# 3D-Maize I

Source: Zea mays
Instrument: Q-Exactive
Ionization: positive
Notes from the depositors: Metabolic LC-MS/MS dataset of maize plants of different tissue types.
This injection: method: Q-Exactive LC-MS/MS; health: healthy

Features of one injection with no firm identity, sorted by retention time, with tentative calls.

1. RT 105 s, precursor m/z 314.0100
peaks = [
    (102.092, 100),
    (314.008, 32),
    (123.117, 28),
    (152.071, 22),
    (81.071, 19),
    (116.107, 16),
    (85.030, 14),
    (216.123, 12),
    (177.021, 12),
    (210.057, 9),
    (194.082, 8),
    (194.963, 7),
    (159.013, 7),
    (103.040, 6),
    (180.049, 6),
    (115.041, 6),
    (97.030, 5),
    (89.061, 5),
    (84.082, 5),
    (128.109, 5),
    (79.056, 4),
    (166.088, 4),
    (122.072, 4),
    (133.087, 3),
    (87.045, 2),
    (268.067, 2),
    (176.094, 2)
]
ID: Tentative composition C8H10ClN5NaO3S+. Another ion of the same compound would help confirm this. Some main peaks are unassigned, so the spectrum may be mixed.

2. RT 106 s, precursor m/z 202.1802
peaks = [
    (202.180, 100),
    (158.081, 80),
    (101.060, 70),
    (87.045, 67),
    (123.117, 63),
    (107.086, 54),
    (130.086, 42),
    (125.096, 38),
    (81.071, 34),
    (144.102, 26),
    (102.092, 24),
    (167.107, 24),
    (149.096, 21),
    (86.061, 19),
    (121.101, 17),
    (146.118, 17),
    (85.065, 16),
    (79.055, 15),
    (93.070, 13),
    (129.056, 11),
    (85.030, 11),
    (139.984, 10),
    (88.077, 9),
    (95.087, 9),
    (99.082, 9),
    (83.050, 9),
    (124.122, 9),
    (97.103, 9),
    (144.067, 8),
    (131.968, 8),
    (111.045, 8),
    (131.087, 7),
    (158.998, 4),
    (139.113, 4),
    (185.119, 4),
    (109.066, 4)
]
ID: The ion is C11H24NO2+.
Peak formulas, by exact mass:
  202.180 precursor
  146.118 C7H16NO2+ (loss of C4H8)
  144.102 C7H14NO2+ (loss of C4H10)
  139.113 C9H15O+ (loss of C2H9NO)
  130.086 C6H12NO2+ (loss of C5H12)
  125.096 C8H13O+ (loss of C3H11NO)
  107.086 C8H11+ (loss of C3H13NO2)
  102.092 C5H12NO+ (loss of C6H12O)
  101.060 C5H9O2+ (loss of C6H15N)
  93.070 C7H9+ (loss of C4H15NO2)
  87.045 C4H7O2+ (loss of C7H17N)
  86.061 C4H8NO+ (loss of C7H16O)
  85.065 C5H9O+ (loss of C6H15NO)
  81.071 C6H9+ (loss of C5H15NO2)
  79.055 C6H7+ (loss of C5H17NO2)

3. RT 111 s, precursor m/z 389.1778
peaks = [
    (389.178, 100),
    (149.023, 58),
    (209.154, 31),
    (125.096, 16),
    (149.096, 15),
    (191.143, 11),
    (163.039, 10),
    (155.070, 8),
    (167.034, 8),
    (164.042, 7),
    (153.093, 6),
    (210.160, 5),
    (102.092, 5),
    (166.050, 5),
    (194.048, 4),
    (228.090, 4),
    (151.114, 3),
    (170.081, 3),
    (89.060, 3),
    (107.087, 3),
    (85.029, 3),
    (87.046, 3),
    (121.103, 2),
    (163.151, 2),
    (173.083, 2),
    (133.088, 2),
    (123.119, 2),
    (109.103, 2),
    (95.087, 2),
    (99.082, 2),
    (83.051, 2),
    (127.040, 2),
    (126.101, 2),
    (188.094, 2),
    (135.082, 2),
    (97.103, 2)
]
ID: Fragments with one fitting formula: 102.092 C5H12NO+, 89.060 C4H9O2+, 85.029 C4H5O2+.

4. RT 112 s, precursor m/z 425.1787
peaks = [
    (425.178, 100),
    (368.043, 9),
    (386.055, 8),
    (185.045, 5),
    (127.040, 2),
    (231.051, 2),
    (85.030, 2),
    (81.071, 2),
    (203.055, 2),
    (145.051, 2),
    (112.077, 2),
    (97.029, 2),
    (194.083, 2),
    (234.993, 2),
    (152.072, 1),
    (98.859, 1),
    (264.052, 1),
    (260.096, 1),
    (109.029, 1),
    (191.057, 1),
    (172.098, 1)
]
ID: Fragments with one fitting formula: 172.098 C8H14NO3+, 152.072 C8H10NO2+, 127.040 C6H7O3+, 112.077 C6H10NO+, 109.029 C6H5O2+, 97.029 C5H5O2+, 85.030 C4H5O2+.

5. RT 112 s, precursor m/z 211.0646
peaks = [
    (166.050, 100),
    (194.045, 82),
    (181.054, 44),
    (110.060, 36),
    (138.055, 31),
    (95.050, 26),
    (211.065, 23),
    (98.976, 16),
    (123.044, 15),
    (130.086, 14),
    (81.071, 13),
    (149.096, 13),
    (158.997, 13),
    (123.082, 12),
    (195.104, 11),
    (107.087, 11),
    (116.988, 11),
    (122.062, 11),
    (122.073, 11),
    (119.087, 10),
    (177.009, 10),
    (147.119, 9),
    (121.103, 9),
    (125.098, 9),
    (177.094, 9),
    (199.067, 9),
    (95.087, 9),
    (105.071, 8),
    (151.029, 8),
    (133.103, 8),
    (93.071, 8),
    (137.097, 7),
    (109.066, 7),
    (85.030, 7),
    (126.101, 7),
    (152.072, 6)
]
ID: Losses from the precursor: CH2O to 181.054. Fragments with one fitting formula: 110.060 C6H8NO+, 95.050 C6H7O+.

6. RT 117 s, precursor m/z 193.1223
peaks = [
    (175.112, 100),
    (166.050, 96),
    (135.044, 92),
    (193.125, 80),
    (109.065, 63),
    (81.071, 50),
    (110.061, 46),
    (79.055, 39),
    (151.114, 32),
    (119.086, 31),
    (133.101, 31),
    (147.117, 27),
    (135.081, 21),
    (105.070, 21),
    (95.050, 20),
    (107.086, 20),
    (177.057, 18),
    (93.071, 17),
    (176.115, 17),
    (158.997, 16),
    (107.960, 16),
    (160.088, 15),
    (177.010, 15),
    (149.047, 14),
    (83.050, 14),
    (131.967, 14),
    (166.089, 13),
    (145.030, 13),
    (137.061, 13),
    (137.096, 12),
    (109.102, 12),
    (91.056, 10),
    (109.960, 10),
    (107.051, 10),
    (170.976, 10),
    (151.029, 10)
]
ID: Losses from the precursor: H2O to 175.112, CH2O2 to 147.117, C2H4O2 to 133.101. Fragments with one fitting formula: 147.117 C11H15+, 133.101 C10H13+, 119.086 C9H11+, 109.102 C8H13+, 109.065 C7H9O+, 107.086 C8H11+, 105.070 C8H9+, 95.050 C6H7O+, 81.071 C6H9+, 79.055 C6H7+.

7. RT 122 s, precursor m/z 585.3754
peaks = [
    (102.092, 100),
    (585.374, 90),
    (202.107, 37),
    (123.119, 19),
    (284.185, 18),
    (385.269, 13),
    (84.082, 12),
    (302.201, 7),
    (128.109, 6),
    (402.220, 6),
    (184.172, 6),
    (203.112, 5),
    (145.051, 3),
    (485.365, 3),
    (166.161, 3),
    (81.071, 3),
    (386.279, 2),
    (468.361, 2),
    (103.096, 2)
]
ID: Tentative composition C30H53N2O9+.
Peak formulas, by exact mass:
  585.374 precursor
  284.185 C15H26NO4+
  202.107 C9H16NO4+
  102.092 C5H12NO+
Candidates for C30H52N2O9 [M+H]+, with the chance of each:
  0.10 CC1(C)CC(OC(=O)CCC(=O)OC2CC(C)(C)N(CCOC(=O)CCC(=O)O)C(C)(C)C2)CC(C)(C)N1CCO (in silico)
  0.90 none of these

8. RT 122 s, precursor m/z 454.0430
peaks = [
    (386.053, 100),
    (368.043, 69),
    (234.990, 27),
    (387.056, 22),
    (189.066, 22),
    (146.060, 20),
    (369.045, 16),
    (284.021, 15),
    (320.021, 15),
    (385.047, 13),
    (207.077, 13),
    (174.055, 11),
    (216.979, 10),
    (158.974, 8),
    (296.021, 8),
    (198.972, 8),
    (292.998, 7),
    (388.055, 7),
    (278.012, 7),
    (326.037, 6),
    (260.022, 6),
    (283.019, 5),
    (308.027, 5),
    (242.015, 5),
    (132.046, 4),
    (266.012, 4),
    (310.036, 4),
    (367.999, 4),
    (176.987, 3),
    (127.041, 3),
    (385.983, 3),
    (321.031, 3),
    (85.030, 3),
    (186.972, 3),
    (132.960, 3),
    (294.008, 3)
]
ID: Losses from the precursor: C3H2O3 to 368.043.

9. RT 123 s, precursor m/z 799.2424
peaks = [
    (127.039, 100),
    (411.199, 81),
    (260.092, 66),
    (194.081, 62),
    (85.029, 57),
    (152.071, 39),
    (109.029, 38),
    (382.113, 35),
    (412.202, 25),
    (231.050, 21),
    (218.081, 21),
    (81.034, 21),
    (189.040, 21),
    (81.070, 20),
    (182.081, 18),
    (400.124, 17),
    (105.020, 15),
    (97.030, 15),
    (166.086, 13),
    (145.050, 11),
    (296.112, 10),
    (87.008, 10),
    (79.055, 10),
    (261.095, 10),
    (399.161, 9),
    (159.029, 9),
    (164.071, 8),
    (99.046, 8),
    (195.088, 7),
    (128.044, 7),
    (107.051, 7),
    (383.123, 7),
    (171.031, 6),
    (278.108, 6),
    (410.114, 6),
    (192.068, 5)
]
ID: Tentative composition C34H43N2O20+. Another ion of the same compound would help confirm this.
Peak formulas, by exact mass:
  410.114 C11H24NO15+
  400.124 C17H22NO10+
  382.113 C17H20NO9+
  296.112 C14H18NO6+
  260.092 C14H14NO4+
  231.050 C9H11O7+
  218.081 C12H12NO3+
  195.088 C7H15O6+
  194.081 C10H12NO3+
  189.040 C7H9O6+
  182.081 C9H12NO3+
  166.086 C9H12NO2+
  164.071 C9H10NO2+
  159.029 C6H7O5+
  152.071 C8H10NO2+
  145.050 C6H9O4+
  127.039 C6H7O3+
  109.029 C6H5O2+
  87.008 C3H3O3+
  85.029 C4H5O2+
  81.070 C6H9+
  81.034 C5H5O+
  79.055 C6H7+

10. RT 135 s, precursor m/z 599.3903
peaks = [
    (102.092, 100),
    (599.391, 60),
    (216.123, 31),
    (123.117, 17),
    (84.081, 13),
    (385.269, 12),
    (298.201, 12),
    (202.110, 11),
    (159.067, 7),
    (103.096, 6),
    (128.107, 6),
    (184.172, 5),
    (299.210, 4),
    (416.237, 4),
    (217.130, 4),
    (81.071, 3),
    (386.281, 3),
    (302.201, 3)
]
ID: Fragments with one fitting formula: 128.107 C7H14NO+, 102.092 C5H12NO+, 84.081 C5H10N+.

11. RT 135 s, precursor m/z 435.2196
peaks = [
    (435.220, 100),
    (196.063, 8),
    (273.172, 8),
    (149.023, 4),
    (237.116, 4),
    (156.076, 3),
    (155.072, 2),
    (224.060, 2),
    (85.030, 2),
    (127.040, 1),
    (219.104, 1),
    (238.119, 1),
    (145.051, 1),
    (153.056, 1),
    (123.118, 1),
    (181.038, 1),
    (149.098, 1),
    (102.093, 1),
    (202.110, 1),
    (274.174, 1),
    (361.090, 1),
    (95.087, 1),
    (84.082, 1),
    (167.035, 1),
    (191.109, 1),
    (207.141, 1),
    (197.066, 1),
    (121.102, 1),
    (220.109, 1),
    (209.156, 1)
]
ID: Fragments with one fitting formula: 145.051 C7H5N4+.

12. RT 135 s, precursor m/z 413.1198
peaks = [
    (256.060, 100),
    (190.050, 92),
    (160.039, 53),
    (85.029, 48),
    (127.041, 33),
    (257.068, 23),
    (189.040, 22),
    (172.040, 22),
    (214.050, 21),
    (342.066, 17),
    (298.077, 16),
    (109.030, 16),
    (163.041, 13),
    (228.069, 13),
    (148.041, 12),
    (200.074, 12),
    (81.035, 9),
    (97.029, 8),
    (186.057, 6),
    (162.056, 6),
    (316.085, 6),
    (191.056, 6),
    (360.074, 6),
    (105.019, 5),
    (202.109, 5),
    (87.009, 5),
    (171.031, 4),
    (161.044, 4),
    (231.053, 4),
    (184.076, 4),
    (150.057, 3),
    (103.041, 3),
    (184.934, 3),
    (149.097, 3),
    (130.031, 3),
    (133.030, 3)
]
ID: Fragments with one fitting formula: 97.029 C5H5O2+, 85.029 C4H5O2+, 81.035 C5H5O+.

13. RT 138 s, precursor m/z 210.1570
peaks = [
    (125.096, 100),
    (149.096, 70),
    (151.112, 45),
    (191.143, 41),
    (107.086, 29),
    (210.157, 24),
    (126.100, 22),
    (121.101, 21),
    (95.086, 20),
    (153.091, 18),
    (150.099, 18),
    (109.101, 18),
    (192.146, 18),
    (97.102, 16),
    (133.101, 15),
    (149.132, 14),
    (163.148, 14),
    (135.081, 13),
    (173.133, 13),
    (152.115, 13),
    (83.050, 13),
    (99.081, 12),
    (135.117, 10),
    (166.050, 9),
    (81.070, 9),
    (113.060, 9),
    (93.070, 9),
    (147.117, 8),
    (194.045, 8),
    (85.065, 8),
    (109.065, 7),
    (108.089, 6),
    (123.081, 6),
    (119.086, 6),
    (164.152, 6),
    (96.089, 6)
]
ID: The ion is C13H21O2+. What was isolated is the M+1 isotope of that ion.

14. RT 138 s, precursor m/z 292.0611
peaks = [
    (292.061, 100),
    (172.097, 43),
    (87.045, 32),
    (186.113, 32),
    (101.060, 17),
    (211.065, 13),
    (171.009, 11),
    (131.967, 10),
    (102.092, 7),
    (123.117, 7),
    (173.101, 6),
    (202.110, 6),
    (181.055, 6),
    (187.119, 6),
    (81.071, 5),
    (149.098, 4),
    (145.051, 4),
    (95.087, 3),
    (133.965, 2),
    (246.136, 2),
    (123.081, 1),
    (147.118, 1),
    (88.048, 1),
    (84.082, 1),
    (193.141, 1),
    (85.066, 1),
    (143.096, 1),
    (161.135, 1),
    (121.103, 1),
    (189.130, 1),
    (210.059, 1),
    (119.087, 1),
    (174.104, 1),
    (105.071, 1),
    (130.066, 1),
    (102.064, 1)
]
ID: Fragments with one fitting formula: 102.092 C5H12NO+, 101.060 C5H9O2+, 87.045 C4H7O2+, 81.071 C6H9+.

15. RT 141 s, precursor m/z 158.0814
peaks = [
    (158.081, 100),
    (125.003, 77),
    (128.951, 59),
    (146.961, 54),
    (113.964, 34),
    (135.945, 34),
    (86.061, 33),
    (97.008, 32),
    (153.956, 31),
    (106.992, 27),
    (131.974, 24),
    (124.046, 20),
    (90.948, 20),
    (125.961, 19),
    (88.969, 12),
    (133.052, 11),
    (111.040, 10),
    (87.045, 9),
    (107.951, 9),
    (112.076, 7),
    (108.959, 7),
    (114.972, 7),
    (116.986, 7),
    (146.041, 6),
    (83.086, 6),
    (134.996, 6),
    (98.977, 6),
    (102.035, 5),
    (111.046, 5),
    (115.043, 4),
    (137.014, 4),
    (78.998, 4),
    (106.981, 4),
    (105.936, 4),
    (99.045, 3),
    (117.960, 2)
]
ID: The ion is C7H12NO3+. Another ion of the same compound would help confirm this. Some main peaks are unassigned, so the spectrum may be mixed.
